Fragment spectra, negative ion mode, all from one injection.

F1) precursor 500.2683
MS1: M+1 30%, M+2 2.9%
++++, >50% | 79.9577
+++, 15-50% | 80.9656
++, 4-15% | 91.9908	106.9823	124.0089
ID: [M-H]- of C25H43NO7S; probably CC(CC(=O)NCCS(=O)(=O)O)C1CCC2C3C(O)CC4CC(O)CCC4(C)C3CC(O)C12C or a near isomer. Likely class: Steroids and steroid derivatives. (p = 0.84). tR 353 s. CE 53.
Ranked candidates for C25H43NO7S [M-H]-: CC(CC(=O)NCCS(=O)(=O)O)C1CCC2C3C(O)CC4CC(O)CCC4(C)C3CC(O)C12C, p=0.16; CC(CC(=O)NCCS(=O)(=O)O)C1CCC2C3C(O)C(O)C4CC(O)CCC4(C)C3CCC12C (in silico), p=0.04; CC12CCC(O)CC1CC(O)C1C2CC(O)C2(C)C(CCCC(=O)NCCS(=O)(=O)O)CCC12, p=0.03; not listed, p=0.77

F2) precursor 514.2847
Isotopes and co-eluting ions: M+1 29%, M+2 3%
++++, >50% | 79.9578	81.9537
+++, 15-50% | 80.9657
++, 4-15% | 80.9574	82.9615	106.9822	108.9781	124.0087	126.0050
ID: Main product ions: 126.0050 CH4NO6-, 108.9781 CHO6-, 80.9657 HO3S-. [M-H]- of C26H45NO7S; probably Taurocholic acid, CC(CCC(=O)NCCS(=O)(=O)O)C1CCC2C3C(O)CC4CC(O)CCC4(C)C3CC(O)C12C or a near isomer. Likely class: Steroids and steroid derivatives. (p = 0.76). tR 370 s. CE 53.
Ranked candidates for C26H45NO7S [M-H]-: taurohyocholic acid, CC(CCC(=O)NCCS(=O)(=O)O)C1CCC2C3C(O)C(O)C4CC(O)CCC4(C)C3CCC12C, p=0.07; Taurocholic acid, CC(CCC(=O)NCCS(=O)(=O)O)C1CCC2C3C(O)CC4CC(O)CCC4(C)C3CC(O)C12C, p=0.06; CC(CCC(=O)NCCS(=O)(=O)O)C1CCC2C3(O)CCC4CC(O)CCC4(C)C3CC(O)C12C, p=0.04; not listed, p=0.83

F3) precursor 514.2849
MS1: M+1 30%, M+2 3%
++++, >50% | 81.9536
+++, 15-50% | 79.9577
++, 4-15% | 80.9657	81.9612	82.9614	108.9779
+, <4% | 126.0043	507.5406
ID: Tentative composition C26H44NO7S-. Some main peaks are unassigned, so the spectrum may be mixed. tR 373 s. CE 53.

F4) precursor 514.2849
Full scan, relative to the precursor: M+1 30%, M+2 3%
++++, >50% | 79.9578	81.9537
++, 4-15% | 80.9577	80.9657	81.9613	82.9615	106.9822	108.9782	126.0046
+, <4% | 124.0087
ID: Assigned ions: 126.0046 CH4NO6-, 108.9782 CHO6-, 80.9657 HO3S-. [M-H]- of C26H45NO7S; probably Taurocholic acid, CC(CCC(=O)NCCS(=O)(=O)O)C1CCC2C3C(O)CC4CC(O)CCC4(C)C3CC(O)C12C or a near isomer. Likely class: Steroids and steroid derivatives. (p = 0.76). tR 376 s. CE 53.
Ranked candidates for C26H45NO7S [M-H]-: taurohyocholic acid, CC(CCC(=O)NCCS(=O)(=O)O)C1CCC2C3C(O)C(O)C4CC(O)CCC4(C)C3CCC12C, p=0.07; Taurocholic acid, CC(CCC(=O)NCCS(=O)(=O)O)C1CCC2C3C(O)CC4CC(O)CCC4(C)C3CC(O)C12C, p=0.06; CC(CCC(=O)NCCS(=O)(=O)O)C1CCC2C3(O)CCC4CC(O)CCC4(C)C3CC(O)C12C, p=0.04; not listed, p=0.83

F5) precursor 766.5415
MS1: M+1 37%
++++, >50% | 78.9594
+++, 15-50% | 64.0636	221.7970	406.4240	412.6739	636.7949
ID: Tentative composition C43H77NO8P-. This scan alone may not settle the call. Some main peaks are unassigned, so the spectrum may be mixed. tR 380 s. CE 53.

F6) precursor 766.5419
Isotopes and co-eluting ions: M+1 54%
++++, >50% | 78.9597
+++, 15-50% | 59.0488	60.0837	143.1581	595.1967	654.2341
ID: Tentative composition C43H77NO8P-. This scan alone may not settle the call. tR 383 s. CE 53.

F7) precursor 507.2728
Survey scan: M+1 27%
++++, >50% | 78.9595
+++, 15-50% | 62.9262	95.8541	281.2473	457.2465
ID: Tentative composition C24H44O9P-. tR 383 s. CE 53.

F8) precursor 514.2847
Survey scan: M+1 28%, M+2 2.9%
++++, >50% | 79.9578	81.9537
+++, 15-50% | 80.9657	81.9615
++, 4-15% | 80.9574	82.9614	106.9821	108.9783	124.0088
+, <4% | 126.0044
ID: [M-H]- of C26H45NO7S; probably Taurocholic acid, CC(CCC(=O)NCCS(=O)(=O)O)C1CCC2C3C(O)CC4CC(O)CCC4(C)C3CC(O)C12C or a near isomer. Likely class: Steroids and steroid derivatives. (p = 0.76). tR 392 s. CE 53.
Ranked candidates for C26H45NO7S [M-H]-: taurohyocholic acid, CC(CCC(=O)NCCS(=O)(=O)O)C1CCC2C3C(O)C(O)C4CC(O)CCC4(C)C3CCC12C, p=0.07; Taurocholic acid, CC(CCC(=O)NCCS(=O)(=O)O)C1CCC2C3C(O)CC4CC(O)CCC4(C)C3CC(O)C12C, p=0.06; CC(CCC(=O)NCCS(=O)(=O)O)C1CCC2C3(O)CCC4CC(O)CCC4(C)C3CC(O)C12C, p=0.04; not listed, p=0.83

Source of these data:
Organism: Mus musculus
Acquired on: Thermo Q Exactive Orbitrap
Treatment: intracerebroventricular leptin
Material: duodenum intestinal content
Time: 4 h after injection
Dose: 3 µg per mouse
Sample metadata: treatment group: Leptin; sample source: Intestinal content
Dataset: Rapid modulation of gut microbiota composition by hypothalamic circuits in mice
